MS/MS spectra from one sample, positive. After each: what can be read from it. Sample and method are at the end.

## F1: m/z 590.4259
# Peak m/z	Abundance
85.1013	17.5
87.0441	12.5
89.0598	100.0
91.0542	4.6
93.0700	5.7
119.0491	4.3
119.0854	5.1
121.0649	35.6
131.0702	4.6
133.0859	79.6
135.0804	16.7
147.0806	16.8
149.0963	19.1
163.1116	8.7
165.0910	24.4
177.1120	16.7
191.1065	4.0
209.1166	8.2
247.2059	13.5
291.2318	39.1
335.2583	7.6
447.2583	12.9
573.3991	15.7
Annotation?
Tentatively CCCCCCCCCc1ccc(OCCOCCOCCOCCOCCOCCOCCOCCO)cc1 or a related isomer (C31H56O9, [M+NH4]+). Class: Phenol ethers. (p = 0.52). tR 10.6 min.
Candidates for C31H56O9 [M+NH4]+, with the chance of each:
- CCCCCCCCCc1ccc(OCCOCCOCCOCCOCCOCCOCCOCCO)cc1 (30%)
- CCCCCCC(C)(C)c1ccc(OCCOCCOCCOCCOCCOCCOCCOCCO)cc1 (20%)
- other (50%)
Peak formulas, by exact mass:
- 85.1013 C6H13+
- 87.0441 C4H7O2+
- 91.0542 C7H7+
- 93.0700 C7H9+
- 119.0491 C8H7O+
- 119.0854 C9H11+
- 121.0649 C8H9O+
- 131.0702 C6H11O3+
- 135.0804 C9H11O+
- 147.0806 C10H11O+
- 149.0963 C10H13O+
- 163.1116 C11H15O+
- 165.0910 C10H13O2+
- 191.1065 C12H15O2+
- 209.1166 C12H17O3+
- 247.2059 C17H27O+
- 291.2318 C19H31O2+
- 447.2583 C22H39O9+
- 573.3991 C31H57O9+

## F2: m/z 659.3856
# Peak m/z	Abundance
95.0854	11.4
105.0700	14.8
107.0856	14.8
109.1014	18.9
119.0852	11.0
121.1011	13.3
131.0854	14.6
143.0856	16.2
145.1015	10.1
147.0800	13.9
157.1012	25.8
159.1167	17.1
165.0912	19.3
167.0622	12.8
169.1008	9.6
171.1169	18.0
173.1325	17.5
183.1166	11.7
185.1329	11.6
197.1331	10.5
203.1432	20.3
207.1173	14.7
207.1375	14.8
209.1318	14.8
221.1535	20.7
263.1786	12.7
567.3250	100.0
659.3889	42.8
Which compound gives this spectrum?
Fragments with one fitting formula: 173.1325 C13H17+, 171.1169 C13H15+, 169.1008 C13H13+, 165.0912 C10H13O2+, 159.1167 C12H15+, 157.1012 C12H13+, 147.0800 C10H11O+, 145.1015 C11H13+, 143.0856 C11H11+, 131.0854 C10H11+, 121.1011 C9H13+, 119.0852 C9H11+, 109.1014 C8H13+, 107.0856 C8H11+, 105.0700 C8H9+, 95.0854 C7H11+. tR 10.7 min.

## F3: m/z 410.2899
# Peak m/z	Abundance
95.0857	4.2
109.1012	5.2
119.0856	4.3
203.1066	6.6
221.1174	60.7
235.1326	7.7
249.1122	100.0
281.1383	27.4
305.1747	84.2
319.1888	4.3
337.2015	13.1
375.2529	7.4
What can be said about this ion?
Ion C23H40NO5+, likely [M+NH4]+ of C23H36O5; structure open. Some main peaks are unassigned, so the spectrum may be mixed. tR 10.7 min.

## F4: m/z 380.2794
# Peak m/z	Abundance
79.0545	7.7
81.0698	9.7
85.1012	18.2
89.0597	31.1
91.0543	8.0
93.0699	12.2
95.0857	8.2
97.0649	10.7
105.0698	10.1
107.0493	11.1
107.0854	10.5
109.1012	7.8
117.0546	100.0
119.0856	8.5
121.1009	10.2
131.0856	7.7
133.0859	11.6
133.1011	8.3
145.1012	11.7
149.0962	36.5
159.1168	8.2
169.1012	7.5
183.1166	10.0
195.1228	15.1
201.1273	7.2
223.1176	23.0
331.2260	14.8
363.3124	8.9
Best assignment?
Ion C22H38NO4+, likely [M+NH4]+ of C22H34O4; structure open. (p = 0.88). tR 10.7 min.
Candidates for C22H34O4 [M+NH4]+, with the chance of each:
- dimethyl (5Z,8Z,11Z,14Z)-icosa-5,8,11,14-tetraenedioate, COC(=O)CCCC=CCC=CCC=CCC=CCCCCC(=O)OC (12%)
- other (88%)
Peak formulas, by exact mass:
- 79.0545 C6H7+
- 81.0698 C6H9+
- 85.1012 C6H13+
- 91.0543 C7H7+
- 93.0699 C7H9+
- 95.0857 C7H11+
- 97.0649 C6H9O+
- 105.0698 C8H9+
- 107.0493 C7H7O+
- 107.0854 C8H11+
- 109.1012 C8H13+
- 117.0546 C5H9O3+
- 119.0856 C9H11+
- 121.1009 C9H13+
- 131.0856 C10H11+
- 133.1011 C10H13+
- 145.1012 C11H13+
- 149.0962 C10H13O+
- 159.1168 C12H15+
- 169.1012 C13H13+
- 183.1166 C14H15+
- 201.1273 C14H17O+
- 331.2260 C21H31O3+

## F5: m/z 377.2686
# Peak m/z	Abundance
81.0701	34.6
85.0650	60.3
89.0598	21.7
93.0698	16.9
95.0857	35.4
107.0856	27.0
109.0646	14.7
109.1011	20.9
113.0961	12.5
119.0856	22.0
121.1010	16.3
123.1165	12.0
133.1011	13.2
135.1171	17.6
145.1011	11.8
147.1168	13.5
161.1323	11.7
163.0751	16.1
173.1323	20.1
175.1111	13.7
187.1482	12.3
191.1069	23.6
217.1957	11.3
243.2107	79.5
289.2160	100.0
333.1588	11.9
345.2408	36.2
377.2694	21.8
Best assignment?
Ion C23H37O4+, likely [M+H]+ of C23H36O4; structure open. (p = 0.83). tR 10.7 min.
Peak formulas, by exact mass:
- 81.0701 C6H9+
- 85.0650 C5H9O+
- 93.0698 C7H9+
- 95.0857 C7H11+
- 107.0856 C8H11+
- 109.0646 C7H9O+
- 109.1011 C8H13+
- 113.0961 C7H13O+
- 119.0856 C9H11+
- 121.1010 C9H13+
- 123.1165 C9H15+
- 133.1011 C10H13+
- 135.1171 C10H15+
- 145.1011 C11H13+
- 147.1168 C11H15+
- 161.1323 C12H17+
- 163.0751 C10H11O2+
- 173.1323 C13H17+
- 175.1111 C12H15O+
- 187.1482 C14H19+
- 191.1069 C12H15O2+
- 217.1957 C16H25+
- 243.2107 C18H27+
- 289.2160 C19H29O2+
- 377.2694 C23H37O4+ precursor

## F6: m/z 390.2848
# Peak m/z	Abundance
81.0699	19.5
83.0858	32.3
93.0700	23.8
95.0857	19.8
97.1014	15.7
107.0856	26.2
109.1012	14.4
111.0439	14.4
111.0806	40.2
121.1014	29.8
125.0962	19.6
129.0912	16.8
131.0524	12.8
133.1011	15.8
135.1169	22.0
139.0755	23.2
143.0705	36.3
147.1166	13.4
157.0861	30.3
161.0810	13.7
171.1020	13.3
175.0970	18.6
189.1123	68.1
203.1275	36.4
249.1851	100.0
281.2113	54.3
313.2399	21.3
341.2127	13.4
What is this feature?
Ion C20H40NO6+, likely [M+NH4]+ of C20H36O6; structure open. (p = 0.83). tR 10.6 min.
Peak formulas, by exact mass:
- 81.0699 C6H9+
- 83.0858 C6H11+
- 93.0700 C7H9+
- 95.0857 C7H11+
- 97.1014 C7H13+
- 107.0856 C8H11+
- 109.1012 C8H13+
- 111.0439 C6H7O2+
- 111.0806 C7H11O+
- 121.1014 C9H13+
- 125.0962 C8H13O+
- 129.0912 C7H13O2+
- 133.1011 C10H13+
- 135.1169 C10H15+
- 139.0755 C8H11O2+
- 143.0705 C7H11O3+
- 147.1166 C11H15+
- 157.0861 C8H13O3+
- 161.0810 C7H13O4+
- 171.1020 C9H15O3+
- 175.0970 C8H15O4+
- 189.1123 C9H17O4+
- 203.1275 C10H19O4+
- 281.2113 C17H29O3+

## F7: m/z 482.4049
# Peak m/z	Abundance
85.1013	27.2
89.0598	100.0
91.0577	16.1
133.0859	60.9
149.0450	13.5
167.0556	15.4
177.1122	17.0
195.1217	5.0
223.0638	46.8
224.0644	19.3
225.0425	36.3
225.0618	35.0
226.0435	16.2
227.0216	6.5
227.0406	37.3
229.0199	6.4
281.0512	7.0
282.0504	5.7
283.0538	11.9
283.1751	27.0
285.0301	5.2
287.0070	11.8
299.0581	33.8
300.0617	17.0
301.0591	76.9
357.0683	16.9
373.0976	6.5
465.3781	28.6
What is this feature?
Ion C25H56NO7+, likely [M+NH4]+ of C25H52O7; structure open. tR 10.7 min.

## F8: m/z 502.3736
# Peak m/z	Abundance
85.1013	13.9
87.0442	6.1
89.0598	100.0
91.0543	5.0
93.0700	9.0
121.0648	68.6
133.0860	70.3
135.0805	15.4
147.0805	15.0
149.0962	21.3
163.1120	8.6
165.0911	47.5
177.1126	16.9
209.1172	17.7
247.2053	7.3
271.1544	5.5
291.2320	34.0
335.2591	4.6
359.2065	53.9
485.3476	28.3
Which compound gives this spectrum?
Tentatively CCCCCCCCCc1ccc(OCCOCCOCCOCCOCCOCCO)cc1 or a related isomer (C27H48O7, [M+NH4]+). Class: Benzene and substituted derivatives. (p = 0.51). tR 10.6 min.
Candidates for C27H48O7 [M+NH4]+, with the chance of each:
- CCCCCCC(C)(C)c1ccc(OCCOCCOCCOCCOCCOCCO)cc1 (21%)
- CCCCCCCCCc1ccc(OCCOCCOCCOCCOCCOCCO)cc1 (14%)
- other (65%)
Peak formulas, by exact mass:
- 85.1013 C6H13+
- 87.0442 C4H7O2+
- 91.0543 C7H7+
- 93.0700 C7H9+
- 121.0648 C8H9O+
- 135.0805 C9H11O+
- 147.0805 C10H11O+
- 149.0962 C10H13O+
- 163.1120 C11H15O+
- 165.0911 C10H13O2+
- 209.1172 C12H17O3+
- 247.2053 C17H27O+
- 271.1544 C14H23O5+
- 359.2065 C18H31O7+
- 485.3476 C27H49O7+

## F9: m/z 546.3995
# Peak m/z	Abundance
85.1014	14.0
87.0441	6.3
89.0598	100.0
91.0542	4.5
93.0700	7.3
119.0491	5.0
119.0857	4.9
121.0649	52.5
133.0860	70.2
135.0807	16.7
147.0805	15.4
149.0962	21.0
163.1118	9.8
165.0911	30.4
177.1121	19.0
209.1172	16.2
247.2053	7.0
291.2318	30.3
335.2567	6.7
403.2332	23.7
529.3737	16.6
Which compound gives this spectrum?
Tentatively CCCCCCCCCc1ccc(OCCOCCOCCOCCOCCOCCOCCO)cc1 or a related isomer (C29H52O8, [M+NH4]+). (p = 0.52). tR 10.6 min.
Candidates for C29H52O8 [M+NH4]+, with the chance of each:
- CCCCCCCCCc1ccc(OCCOCCOCCOCCOCCOCCOCCO)cc1 (22%)
- CCCCCCC(C)(C)c1ccc(OCCOCCOCCOCCOCCOCCOCCO)cc1 (18%)
- other (60%)
Peak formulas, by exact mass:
- 85.1014 C6H13+
- 87.0441 C4H7O2+
- 91.0542 C7H7+
- 93.0700 C7H9+
- 119.0491 C8H7O+
- 119.0857 C9H11+
- 121.0649 C8H9O+
- 135.0807 C9H11O+
- 147.0805 C10H11O+
- 149.0962 C10H13O+
- 163.1118 C11H15O+
- 165.0911 C10H13O2+
- 209.1172 C12H17O3+
- 247.2053 C17H27O+
- 291.2318 C19H31O2+
- 403.2332 C20H35O8+
- 529.3737 C29H53O8+

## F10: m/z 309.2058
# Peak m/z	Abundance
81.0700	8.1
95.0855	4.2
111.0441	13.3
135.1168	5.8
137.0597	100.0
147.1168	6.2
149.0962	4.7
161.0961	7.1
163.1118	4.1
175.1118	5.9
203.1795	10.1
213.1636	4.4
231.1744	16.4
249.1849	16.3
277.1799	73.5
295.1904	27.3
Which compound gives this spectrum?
Ion C18H29O4+, likely [M+H]+ of C18H28O4; structure open. (p = 0.80). tR 10.6 min.
Peak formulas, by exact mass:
- 81.0700 C6H9+
- 95.0855 C7H11+
- 111.0441 C6H7O2+
- 135.1168 C10H15+
- 137.0597 C8H9O2+
- 147.1168 C11H15+
- 149.0962 C10H13O+
- 161.0961 C11H13O+
- 163.1118 C11H15O+
- 175.1118 C12H15O+
- 203.1795 C15H23+
- 213.1636 C16H21+
- 231.1744 C16H23O+
- 249.1849 C16H25O2+
- 277.1799 C17H25O3+
- 295.1904 C17H27O4+

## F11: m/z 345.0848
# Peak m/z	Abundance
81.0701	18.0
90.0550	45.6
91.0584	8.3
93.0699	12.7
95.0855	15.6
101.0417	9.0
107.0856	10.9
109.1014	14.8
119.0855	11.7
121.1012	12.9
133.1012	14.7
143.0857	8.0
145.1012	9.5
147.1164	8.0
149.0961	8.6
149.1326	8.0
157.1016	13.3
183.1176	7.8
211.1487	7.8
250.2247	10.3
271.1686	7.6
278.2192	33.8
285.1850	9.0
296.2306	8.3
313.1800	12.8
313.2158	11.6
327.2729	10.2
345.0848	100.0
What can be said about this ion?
Fragments with one fitting formula: 149.0961 C10H13O+, 143.0857 C11H11+, 133.1012 C10H13+, 121.1012 C9H13+, 119.0855 C9H11+, 109.1014 C8H13+, 107.0856 C8H11+, 95.0855 C7H11+, 93.0699 C7H9+, 90.0550 C3H8NO2+, 81.0701 C6H9+. tR 10.6 min.

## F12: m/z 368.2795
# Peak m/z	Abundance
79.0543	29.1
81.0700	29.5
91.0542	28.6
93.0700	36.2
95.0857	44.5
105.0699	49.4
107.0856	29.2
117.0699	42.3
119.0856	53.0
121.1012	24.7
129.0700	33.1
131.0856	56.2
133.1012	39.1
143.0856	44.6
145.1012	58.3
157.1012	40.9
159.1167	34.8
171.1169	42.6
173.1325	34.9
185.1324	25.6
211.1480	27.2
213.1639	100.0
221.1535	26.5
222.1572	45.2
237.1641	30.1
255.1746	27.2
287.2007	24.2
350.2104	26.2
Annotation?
Ion C21H38NO4+, likely [M+NH4]+ of C21H34O4; structure open. (p = 0.97). tR 10.6 min.
Peak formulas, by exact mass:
- 79.0543 C6H7+
- 81.0700 C6H9+
- 91.0542 C7H7+
- 93.0700 C7H9+
- 95.0857 C7H11+
- 105.0699 C8H9+
- 107.0856 C8H11+
- 117.0699 C9H9+
- 119.0856 C9H11+
- 121.1012 C9H13+
- 129.0700 C10H9+
- 131.0856 C10H11+
- 133.1012 C10H13+
- 143.0856 C11H11+
- 145.1012 C11H13+
- 157.1012 C12H13+
- 159.1167 C12H15+
- 171.1169 C13H15+
- 173.1325 C13H17+
- 185.1324 C14H17+
- 221.1535 C14H21O2+
- 237.1641 C18H21+
- 255.1746 C18H23O+
- 287.2007 C19H27O2+

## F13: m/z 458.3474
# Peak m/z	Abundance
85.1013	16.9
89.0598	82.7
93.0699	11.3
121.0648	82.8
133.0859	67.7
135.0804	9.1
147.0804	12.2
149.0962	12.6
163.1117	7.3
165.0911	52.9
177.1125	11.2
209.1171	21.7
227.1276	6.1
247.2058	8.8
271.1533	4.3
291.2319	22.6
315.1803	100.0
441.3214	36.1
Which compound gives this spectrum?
Tentatively CCCCCCCCCc1ccc(OCCOCCOCCOCCOCCO)cc1 or a related isomer (C25H44O6, [M+NH4]+). (p = 0.51). tR 10.6 min.
Candidates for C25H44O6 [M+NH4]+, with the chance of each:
- CCCCCCC(C)(C)c1ccc(OCCOCCOCCOCCOCCO)cc1 (28%)
- CCCCCCCCCc1ccc(OCCOCCOCCOCCOCCO)cc1 (14%)
- other (58%)
Peak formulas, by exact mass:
- 85.1013 C6H13+
- 93.0699 C7H9+
- 121.0648 C8H9O+
- 135.0804 C9H11O+
- 147.0804 C10H11O+
- 149.0962 C10H13O+
- 163.1117 C11H15O+
- 165.0911 C10H13O2+
- 209.1171 C12H17O3+
- 227.1276 C12H19O4+
- 247.2058 C17H27O+
- 271.1533 C14H23O5+
- 315.1803 C16H27O6+
- 441.3214 C25H45O6+

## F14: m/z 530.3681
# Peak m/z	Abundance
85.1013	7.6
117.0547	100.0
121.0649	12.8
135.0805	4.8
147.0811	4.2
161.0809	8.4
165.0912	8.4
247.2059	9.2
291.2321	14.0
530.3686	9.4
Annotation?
Tentatively CCCCCCCCCc1ccc(OCCOCCOCCOCCOCCOCC(=O)OC)cc1 or a related isomer (C28H48O8, [M+NH4]+). (p = 0.52). tR 10.8 min.
Candidates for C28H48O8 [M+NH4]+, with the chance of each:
- CCCCCCCCCc1ccc(OCCOCCOCCOCCOCCOCC(=O)OC)cc1 (27%)
- CCCCCCC(C)(C)c1ccc(OCCOCCOCCOCCOCCOCC(=O)OC)cc1 (in silico) (9%)
- other (64%)
Peak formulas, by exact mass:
- 85.1013 C6H13+
- 117.0547 C5H9O3+
- 121.0649 C8H9O+
- 135.0805 C9H11O+
- 147.0811 C10H11O+
- 161.0809 C7H13O4+
- 165.0912 C10H13O2+
- 247.2059 C17H27O+
- 291.2321 C19H31O2+
- 530.3686 C28H52NO8+ precursor

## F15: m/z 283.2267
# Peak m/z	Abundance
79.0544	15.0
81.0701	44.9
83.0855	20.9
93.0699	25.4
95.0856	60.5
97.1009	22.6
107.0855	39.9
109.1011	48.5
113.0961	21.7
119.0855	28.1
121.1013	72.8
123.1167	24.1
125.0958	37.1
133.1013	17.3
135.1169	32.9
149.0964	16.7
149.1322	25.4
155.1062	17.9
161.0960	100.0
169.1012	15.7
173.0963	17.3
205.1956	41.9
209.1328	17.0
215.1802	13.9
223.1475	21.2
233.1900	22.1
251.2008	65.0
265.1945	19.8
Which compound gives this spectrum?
The ion is C17H31O3+. Class: Fatty Acyls. (p = 1.00). tR 10.7 min.
Peak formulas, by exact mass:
- 79.0544 C6H7+
- 81.0701 C6H9+
- 83.0855 C6H11+
- 93.0699 C7H9+
- 95.0856 C7H11+
- 97.1009 C7H13+
- 107.0855 C8H11+
- 109.1011 C8H13+
- 113.0961 C7H13O+
- 119.0855 C9H11+
- 121.1013 C9H13+
- 123.1167 C9H15+
- 125.0958 C8H13O+
- 133.1013 C10H13+
- 135.1169 C10H15+
- 149.0964 C10H13O+
- 149.1322 C11H17+
- 155.1062 C9H15O2+
- 205.1956 C15H25+
- 215.1802 C16H23+
- 233.1900 C16H25O+
- 251.2008 C16H27O2+

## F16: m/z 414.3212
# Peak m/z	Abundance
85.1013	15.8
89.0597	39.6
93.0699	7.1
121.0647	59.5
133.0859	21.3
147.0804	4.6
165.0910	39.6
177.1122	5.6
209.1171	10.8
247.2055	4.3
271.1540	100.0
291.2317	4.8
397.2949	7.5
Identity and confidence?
Ion C23H44NO5+, likely [M+NH4]+ of C23H40O5; structure open. (p = 1.00). tR 10.6 min.
Candidates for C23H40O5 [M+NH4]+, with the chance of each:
- CCCCCCC(C)(C)c1ccc(OCCOCCOCCOCCO)cc1 (30%)
- other (70%)
Peak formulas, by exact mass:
- 85.1013 C6H13+
- 93.0699 C7H9+
- 121.0647 C8H9O+
- 147.0804 C10H11O+
- 165.0910 C10H13O2+
- 209.1171 C12H17O3+
- 271.1540 C14H23O5+
- 397.2949 C23H41O5+

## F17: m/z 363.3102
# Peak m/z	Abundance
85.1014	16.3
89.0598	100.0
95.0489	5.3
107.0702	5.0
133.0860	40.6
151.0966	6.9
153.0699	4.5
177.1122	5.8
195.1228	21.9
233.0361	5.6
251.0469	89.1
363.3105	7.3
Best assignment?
Tentatively 3,6,9,12-Tetraoxatetracosan-1-ol, CCCCCCCCCCCCOCCOCCOCCOCCO or a related isomer (C20H42O5, [M+H]+). Class: Organooxygen compounds. (p = 0.69). tR 10.8 min.
Candidates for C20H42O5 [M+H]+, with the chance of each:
- 3,6,9,12-Tetraoxatetracosan-1-ol, CCCCCCCCCCCCOCCOCCOCCOCCO (69%)
- 2-[2-[2-[2-(3-methylundecoxy)ethoxy]ethoxy]ethoxy]ethanol, CCCCCCCCC(C)CCOCCOCCOCCOCCO (4%)
- other (27%)
Peak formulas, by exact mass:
- 85.1014 C6H13+
- 95.0489 C6H7O+
- 107.0702 C4H11O3+
- 151.0966 C6H15O4+
- 195.1228 C8H19O5+
- 363.3105 C20H43O5+ precursor

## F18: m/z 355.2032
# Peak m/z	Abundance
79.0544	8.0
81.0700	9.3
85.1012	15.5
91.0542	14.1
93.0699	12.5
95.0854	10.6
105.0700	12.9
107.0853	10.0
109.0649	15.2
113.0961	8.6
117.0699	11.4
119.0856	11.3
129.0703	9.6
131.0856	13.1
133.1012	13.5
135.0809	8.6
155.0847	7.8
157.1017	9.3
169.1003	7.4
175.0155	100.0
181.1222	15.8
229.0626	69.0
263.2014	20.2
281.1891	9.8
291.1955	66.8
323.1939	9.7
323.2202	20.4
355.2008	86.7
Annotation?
Fragments with one fitting formula: 157.1017 C12H13+, 135.0809 C9H11O+, 133.1012 C10H13+, 131.0856 C10H11+, 129.0703 C10H9+, 119.0856 C9H11+, 117.0699 C9H9+, 113.0961 C7H13O+, 109.0649 C7H9O+, 107.0853 C8H11+, 105.0700 C8H9+, 95.0854 C7H11+, 93.0699 C7H9+, 91.0542 C7H7+, 85.1012 C6H13+, 81.0700 C6H9+, 79.0544 C6H7+. Tentative formulas, best first: C19H32O4P+ (83% of fragment height). tR 10.6 min.

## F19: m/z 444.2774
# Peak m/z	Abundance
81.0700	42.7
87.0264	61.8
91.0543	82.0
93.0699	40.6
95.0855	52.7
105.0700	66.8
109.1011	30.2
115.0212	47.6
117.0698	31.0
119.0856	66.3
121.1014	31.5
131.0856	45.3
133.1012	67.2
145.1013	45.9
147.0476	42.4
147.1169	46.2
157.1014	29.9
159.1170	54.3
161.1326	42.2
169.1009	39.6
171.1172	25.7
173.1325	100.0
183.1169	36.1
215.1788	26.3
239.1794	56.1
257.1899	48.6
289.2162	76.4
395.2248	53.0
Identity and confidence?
Best ion formula, uncertain: C23H42NO5S+. (p = 0.75). tR 10.7 min.
Peak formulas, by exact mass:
- 81.0700 C6H9+
- 87.0264 C4H7S+
- 91.0543 C7H7+
- 93.0699 C7H9+
- 95.0855 C7H11+
- 105.0700 C8H9+
- 109.1011 C8H13+
- 115.0212 C5H7OS+
- 117.0698 C9H9+
- 119.0856 C9H11+
- 121.1014 C9H13+
- 131.0856 C10H11+
- 133.1012 C10H13+
- 145.1013 C11H13+
- 147.0476 C6H11O2S+
- 147.1169 C11H15+
- 157.1014 C12H13+
- 159.1170 C12H15+
- 161.1326 C12H17+
- 169.1009 C13H13+
- 171.1172 C13H15+
- 173.1325 C13H17+
- 183.1169 C14H15+
- 215.1788 C16H23+
- 239.1794 C18H23+
- 289.2162 C19H29O2+
- 395.2248 C22H35O4S+

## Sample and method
Source given for the study: Ocean Environmental Samples
Acquired on: Q Exactive
Sample: method: Q Exactive LC-MS
Project: 220420 PlumesBlooms EnvMetabOrbi
